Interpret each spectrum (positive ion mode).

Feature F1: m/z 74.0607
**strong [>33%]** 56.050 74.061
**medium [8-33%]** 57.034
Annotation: Best ion formula, uncertain: C3H8NO+. Estimated probability 0.89. Observed at 119 s.
Assigned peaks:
  56.050 C3H6N+ (loss of H2O)
  57.034 C3H5O+ (loss of NH3)
  74.061 C3H8NO+ precursor
Chance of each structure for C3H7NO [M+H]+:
  2-aminoprop-2-en-1-ol, C=C(N)CO: 0.15
  N-Methylacetamide, CNC(C)=O: 0.11
  Propanamide, CCC(N)=O: 0.09
  3-aminoprop-2-en-1-ol, NC=CCO: 0.08
  Aminoacetone, CC(=O)CN: 0.07
  not listed: 0.50

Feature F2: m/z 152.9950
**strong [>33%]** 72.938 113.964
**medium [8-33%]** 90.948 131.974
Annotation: Likely inorganic or metal-containing ion. Estimated probability 0.80. Observed at 113 s.

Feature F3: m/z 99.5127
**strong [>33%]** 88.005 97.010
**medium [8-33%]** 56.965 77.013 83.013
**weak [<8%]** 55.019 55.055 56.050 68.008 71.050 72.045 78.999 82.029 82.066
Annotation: No confident match or formula. Observed at 118 s.

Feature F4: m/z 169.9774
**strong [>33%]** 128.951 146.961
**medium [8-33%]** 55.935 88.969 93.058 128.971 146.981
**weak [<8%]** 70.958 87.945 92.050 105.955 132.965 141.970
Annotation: Likely inorganic or metal-containing ion. Estimated probability 0.80. Observed at 115 s.

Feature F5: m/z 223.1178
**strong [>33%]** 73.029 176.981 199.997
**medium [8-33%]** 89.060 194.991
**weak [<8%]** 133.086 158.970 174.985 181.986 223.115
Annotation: Ion formula C9H19O6+; adduct and structure open. Much of the strong signal is not assigned to this ion. Observed at 120 s.

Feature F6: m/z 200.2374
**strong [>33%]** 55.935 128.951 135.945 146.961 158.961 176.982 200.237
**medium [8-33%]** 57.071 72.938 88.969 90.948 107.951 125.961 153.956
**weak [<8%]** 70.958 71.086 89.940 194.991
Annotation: Best ion formula, uncertain: C13H30N+. This spectrum alone may not be enough to confirm it. Much of the strong signal is not assigned to this ion. Observed at 120 s.

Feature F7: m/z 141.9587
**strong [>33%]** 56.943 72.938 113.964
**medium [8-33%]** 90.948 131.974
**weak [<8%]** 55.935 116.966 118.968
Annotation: Likely inorganic or metal-containing ion. Estimated probability 0.80. Observed at 116 s.

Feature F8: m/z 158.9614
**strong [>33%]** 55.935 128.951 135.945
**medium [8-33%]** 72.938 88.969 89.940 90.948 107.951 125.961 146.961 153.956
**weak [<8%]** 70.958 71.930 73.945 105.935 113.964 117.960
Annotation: Likely inorganic or metal-containing ion. Estimated probability 0.80. Observed at 119 s.

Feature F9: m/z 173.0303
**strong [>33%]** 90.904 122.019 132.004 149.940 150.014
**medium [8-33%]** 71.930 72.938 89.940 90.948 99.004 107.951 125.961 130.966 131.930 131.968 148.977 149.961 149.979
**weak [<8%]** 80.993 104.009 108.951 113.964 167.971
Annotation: Likely inorganic or metal-containing ion. A better scan would help confirm this. Estimated probability 0.78. Observed at 112 s.

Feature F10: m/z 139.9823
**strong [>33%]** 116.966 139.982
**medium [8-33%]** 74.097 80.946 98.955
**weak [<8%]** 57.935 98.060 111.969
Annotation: Likely inorganic or metal-containing ion. Estimated probability 0.80. Observed at 114 s.

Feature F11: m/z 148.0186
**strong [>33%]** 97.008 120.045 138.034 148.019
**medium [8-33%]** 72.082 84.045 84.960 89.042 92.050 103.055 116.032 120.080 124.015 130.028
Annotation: Not annotated. Observed at 112 s.

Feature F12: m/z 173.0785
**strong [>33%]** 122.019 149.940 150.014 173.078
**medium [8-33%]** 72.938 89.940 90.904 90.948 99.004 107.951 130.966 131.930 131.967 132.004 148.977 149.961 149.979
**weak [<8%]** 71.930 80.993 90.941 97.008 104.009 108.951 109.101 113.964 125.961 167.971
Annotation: Ion formula C6H14NaO4+; adduct and structure open. Another ion of the same compound would help confirm this. Much of the strong signal is not assigned to this ion. Observed at 117 s.

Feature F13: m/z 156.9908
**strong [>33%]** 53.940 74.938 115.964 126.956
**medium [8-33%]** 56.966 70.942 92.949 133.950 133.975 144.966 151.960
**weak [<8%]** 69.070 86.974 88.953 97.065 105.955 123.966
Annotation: Likely inorganic or metal-containing ion. Estimated probability 0.80. Observed at 118 s.

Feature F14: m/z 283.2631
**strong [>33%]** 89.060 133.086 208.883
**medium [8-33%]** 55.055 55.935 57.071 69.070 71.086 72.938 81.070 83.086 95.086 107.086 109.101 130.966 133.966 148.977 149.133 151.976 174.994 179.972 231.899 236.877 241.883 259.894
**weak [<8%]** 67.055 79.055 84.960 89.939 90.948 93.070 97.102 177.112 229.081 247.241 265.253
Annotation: Tentatively the lipid FA 18:1 (C18H34O2, [M+H]+). Much of the strong signal is not assigned to this ion. Observed at 116 s.

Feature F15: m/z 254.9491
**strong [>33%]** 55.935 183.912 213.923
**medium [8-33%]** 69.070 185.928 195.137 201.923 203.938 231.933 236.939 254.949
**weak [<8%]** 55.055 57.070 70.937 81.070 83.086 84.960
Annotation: Likely iron adduct ion: FeC7H6N3O2Cl+. Estimated probability 0.65. Observed at 119 s.

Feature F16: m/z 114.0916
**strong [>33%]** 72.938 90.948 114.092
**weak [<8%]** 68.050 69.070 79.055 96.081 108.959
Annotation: Best ion formula, uncertain: C6H12NO+. Much of the strong signal is not assigned to this ion. Observed at 117 s.

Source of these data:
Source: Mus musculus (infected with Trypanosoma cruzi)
Mass spectrometer: Q Exactive
Preparation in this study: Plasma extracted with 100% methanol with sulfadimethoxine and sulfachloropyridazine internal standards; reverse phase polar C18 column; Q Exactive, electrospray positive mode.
Latitude and longitude as deposited: 35.19 N, 97.44 W
Method: polar C18, positive mode, Q Exactive
Material: blood plasma
Extract: methanol (100%)
Treatment: benznidazole
Health: acute Chagas disease
Dataset: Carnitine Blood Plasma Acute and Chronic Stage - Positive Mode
